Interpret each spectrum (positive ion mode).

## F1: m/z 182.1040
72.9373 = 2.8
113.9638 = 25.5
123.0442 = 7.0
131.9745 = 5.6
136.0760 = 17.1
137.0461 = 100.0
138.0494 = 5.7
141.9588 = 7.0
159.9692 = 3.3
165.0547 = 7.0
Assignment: Neutral losses: C2H7N to 137.0461. By mass alone: 137.0461 C5H5N4O+, 136.0760 C8H10NO+, 123.0442 C7H7O2+. Possible markers: 136.0760 (tyrosine immonium). RT 43 s.

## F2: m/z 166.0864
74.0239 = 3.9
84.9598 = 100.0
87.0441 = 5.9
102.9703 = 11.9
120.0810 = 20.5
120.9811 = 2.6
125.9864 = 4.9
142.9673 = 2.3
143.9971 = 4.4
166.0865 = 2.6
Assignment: Tentative composition C9H12NO2+. The call may need more than this one scan. Much of the strong signal is not assigned to this ion. RT 45 s.

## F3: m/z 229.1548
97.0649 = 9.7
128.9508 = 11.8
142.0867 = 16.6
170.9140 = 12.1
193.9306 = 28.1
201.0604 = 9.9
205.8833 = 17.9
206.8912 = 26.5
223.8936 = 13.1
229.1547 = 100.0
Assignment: Tentative composition C11H21N2O3+. The call may need more than this one scan. RT 46 s.

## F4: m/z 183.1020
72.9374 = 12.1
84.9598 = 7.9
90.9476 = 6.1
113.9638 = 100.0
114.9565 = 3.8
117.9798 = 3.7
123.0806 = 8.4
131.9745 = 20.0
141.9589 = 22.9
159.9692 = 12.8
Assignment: Likely inorganic or metal-containing ion. RT 199 s.

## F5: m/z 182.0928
97.0761 = 33.7 = C5H9N2+ (loss of C3H3NO2)
111.0918 = 19.8 = C6H11N2+ (loss of C2HNO2)
112.0870 = 31.2 = C5H10N3+ (loss of C3H2O2)
113.9639 = 100.0
123.0920 = 29.6 = C7H11N2+ (loss of CHNO2)
124.0872 = 20.3 = C6H10N3+ (loss of C2H2O2)
138.1029 = 42.3 = C7H12N3+ (loss of CO2)
139.0982 = 20.4
140.1185 = 24.5
141.9589 = 26.9
Assignment: Tentative composition C8H12N3O2+. The call may need more than this one scan. RT 487 s.

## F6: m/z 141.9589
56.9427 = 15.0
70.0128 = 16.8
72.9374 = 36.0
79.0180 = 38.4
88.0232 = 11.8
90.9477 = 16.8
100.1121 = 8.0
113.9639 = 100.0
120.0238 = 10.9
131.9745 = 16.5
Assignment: Likely inorganic or metal-containing ion. RT 537 s.

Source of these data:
Instrument: Q Exactive
Study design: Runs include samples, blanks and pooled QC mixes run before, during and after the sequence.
Data set: Laboratory UC Berkeley Metabolomics
